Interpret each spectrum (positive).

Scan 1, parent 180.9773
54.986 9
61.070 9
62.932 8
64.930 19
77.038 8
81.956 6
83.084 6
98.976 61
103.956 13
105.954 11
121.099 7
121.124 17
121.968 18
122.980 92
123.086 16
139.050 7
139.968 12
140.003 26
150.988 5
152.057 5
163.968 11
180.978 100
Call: Reads as inorganic or metal-containing ion. Confidence 0.80. RT = 11.5 min

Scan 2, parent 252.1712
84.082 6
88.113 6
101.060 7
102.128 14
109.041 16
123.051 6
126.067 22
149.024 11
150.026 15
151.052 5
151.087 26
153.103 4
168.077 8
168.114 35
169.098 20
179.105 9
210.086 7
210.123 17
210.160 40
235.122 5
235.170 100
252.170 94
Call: Low-mass fragments fit 102.128 C6H16N+, 88.113 C5H14N+, 84.082 C5H10N+. Tentative formulas, best first: C13H22N3O2+ (68% of fragment height). RT = 14.8 min

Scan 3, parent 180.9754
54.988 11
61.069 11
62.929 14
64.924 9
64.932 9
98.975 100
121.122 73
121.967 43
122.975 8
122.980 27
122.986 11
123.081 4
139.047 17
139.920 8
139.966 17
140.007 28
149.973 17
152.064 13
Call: Reads as inorganic or metal-containing ion. Confidence 0.65. RT = 11.2 min

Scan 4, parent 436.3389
88.114 14
100.114 9
102.128 4
149.023 55 C8H5O3+
167.034 15 C8H7O4+
263.052 5
271.936 4
271.980 6
279.159 9 C16H23O4+
335.187 7
348.035 8
353.200 8
353.223 4
357.935 4
375.985 6
376.219 6
377.238 5
391.284 54 C24H39O4+
395.224 5
401.242 5
419.319 10
436.343 100 C26H46NO4+ precursor
Call: Ion C26H46NO4+, likely [M+NH4]+ of C26H42O4; structure open. This scan alone may not settle the call. Confidence 0.75. RT = 14.2 min

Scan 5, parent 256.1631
59.052 6
84.082 10 C5H10N+
85.040 12 C3H5N2O+
89.063 8
100.113 5 C6H14N+
101.111 5
105.034 22 C7H5O+
113.950 21
119.089 5
127.086 38 C6H11N2O+
133.087 9
154.976 29
155.084 6
163.075 63
173.098 6
195.954 13
197.091 7 C9H13N2O3+
197.130 6
214.157 30
215.036 7
239.141 100 C12H19N2O3+
256.167 72 C12H22N3O3+ precursor
Call: Best ion formula, uncertain: C12H22N3O3+. Confidence 0.87. RT = 14.5 min

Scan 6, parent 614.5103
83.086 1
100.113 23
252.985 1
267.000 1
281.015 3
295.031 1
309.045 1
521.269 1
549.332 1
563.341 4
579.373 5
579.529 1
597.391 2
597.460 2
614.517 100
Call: Low-mass fragments fit 100.113 C6H14N+, 83.086 C6H11+. RT = 14.2 min

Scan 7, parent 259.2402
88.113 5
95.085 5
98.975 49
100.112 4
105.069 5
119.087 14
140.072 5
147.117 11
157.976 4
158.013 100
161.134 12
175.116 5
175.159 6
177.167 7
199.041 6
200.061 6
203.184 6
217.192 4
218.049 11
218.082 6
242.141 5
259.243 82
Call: Low-mass fragments fit 95.085 C7H11+, 88.113 C5H14N+. RT = 10.9 min

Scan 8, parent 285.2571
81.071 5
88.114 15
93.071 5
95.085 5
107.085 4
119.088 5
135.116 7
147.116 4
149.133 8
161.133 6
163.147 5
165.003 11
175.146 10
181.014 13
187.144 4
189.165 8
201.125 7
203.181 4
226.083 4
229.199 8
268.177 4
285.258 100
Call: The ion is C21H33+. This scan alone may not settle the call. RT = 10.9 min

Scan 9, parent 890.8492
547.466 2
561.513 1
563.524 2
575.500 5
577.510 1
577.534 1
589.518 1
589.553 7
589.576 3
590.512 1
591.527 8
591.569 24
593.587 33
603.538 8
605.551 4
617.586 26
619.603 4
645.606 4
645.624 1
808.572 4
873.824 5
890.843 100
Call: Neutral losses: NH3 to 873.824. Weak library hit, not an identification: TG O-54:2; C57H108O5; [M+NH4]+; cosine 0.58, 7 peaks. RT = 11.2 min

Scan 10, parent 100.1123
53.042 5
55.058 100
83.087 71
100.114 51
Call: The ion is C6H14N+. RT = 11.2 min

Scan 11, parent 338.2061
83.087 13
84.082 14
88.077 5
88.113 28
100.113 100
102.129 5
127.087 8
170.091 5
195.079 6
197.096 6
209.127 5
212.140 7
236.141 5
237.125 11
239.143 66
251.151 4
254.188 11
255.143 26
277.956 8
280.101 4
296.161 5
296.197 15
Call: Neutral losses: C2H2O to 296.197. Low-mass fragments fit 127.087 C6H11N2O+. RT = 12.0 min

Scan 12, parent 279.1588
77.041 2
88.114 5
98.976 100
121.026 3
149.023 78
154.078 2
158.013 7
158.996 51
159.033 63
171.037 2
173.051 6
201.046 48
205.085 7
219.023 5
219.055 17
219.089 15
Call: Reads as calcium adduct ion (CaC10H27N2O4+). Confidence 0.73. RT = 11.3 min

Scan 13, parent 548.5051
88.114 2
100.112 2
107.050 16 C7H7O+
149.060 38 C9H9O2+
163.112 5 C11H15O+
167.070 20 C9H11O3+
205.121 3
219.174 2
413.257 2
419.352 84 C27H47O3+
475.415 97 C31H55O3+
488.233 3
489.252 3
531.478 15 C35H63O3+
548.504 100 C35H66NO3+ precursor
Call: [M+NH4]+ of C35H62O3; probably Irganox 1076, CCCCCCCCCCCCCCCCCCOC(=O)CCc1cc(C(C)(C)C)c(O)c(C(C)(C)C)c1 or a near isomer. Class: Fatty Acyls. Confidence 0.87. RT = 14.6 min.
Ranked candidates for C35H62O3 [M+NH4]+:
  Irganox 1076, CCCCCCCCCCCCCCCCCCOC(=O)CCc1cc(C(C)(C)C)c(O)c(C(C)(C)C)c1: 0.45
  octadecyl 3-(2,3-ditert-butyl-4-hydroxyphenyl)propanoate, CCCCCCCCCCCCCCCCCCOC(=O)CCc1ccc(O)c(C(C)(C)C)c1C(C)(C)C: 0.03
  something else: 0.52

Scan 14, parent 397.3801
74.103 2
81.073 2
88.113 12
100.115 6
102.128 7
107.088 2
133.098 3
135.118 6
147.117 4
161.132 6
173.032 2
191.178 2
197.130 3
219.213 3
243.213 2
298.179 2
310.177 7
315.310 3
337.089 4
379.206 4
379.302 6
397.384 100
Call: Best ion formula, uncertain: C29H49+. This scan alone may not settle the call. RT = 11.2 min

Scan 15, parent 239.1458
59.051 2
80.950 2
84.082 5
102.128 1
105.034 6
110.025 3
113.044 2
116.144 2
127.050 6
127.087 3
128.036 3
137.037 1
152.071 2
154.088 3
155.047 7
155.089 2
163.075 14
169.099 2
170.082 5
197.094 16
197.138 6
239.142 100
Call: No annotation. RT = 13.1 min

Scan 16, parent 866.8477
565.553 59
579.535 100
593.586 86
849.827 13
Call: Best ion formula, uncertain: C55H112NO5+. This scan alone may not settle the call. RT = 11.4 min

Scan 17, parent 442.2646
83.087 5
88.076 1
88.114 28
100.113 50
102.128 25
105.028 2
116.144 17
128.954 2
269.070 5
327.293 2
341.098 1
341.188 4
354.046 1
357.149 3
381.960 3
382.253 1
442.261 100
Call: Low-mass fragments fit 116.144 C7H18N+, 102.128 C6H16N+, 100.113 C6H14N+, 83.087 C6H11+. RT = 14.5 min

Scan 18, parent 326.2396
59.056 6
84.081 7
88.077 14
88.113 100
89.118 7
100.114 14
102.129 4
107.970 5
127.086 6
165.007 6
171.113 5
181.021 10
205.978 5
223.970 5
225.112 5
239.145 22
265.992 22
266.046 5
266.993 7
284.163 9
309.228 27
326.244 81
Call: Low-mass fragments fit 88.113 C5H14N+, 88.077 C4H10NO+, 84.081 C5H10N+. RT = 13.1 min

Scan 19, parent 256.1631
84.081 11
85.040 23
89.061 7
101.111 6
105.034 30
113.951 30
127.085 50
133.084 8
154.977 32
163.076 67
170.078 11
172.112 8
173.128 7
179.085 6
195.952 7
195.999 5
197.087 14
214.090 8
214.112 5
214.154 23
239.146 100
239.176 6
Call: Neutral losses: C2H2O to 214.154. Low-mass fragments fit 84.081 C5H10N+. RT = 11.4 min

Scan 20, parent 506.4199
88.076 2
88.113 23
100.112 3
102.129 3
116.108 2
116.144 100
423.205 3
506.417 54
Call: Tentative formulas, best first: C31H56NO4+ (77% of fragment height). Top candidate: [M+H]+ of C31H55NO4. Under C31H56NO4+: assigned ions: 116.144 C7H18N+, 88.113 C5H14N+. RT = 13.3 min

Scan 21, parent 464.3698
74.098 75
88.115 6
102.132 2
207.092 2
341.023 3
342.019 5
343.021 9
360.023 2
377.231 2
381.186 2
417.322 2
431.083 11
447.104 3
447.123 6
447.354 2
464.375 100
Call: The ion is C28H50NO4+. This scan alone may not settle the call. RT = 11.2 min

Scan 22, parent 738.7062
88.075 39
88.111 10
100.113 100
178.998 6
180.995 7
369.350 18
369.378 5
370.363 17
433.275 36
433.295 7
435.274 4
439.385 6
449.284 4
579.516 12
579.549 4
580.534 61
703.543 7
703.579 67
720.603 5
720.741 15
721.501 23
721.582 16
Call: Low-mass fragments fit 100.113 C6H14N+, 88.075 C4H10NO+. RT = 11.1 min

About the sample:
Source: Homo sapiens
Sample metadata: clinical group: scleroderma, high risk, borderline pulmonary pressures; method: reversed-phase LC-MS, positive mode, QTOF; material: plasma; treatment: peak exercise
Data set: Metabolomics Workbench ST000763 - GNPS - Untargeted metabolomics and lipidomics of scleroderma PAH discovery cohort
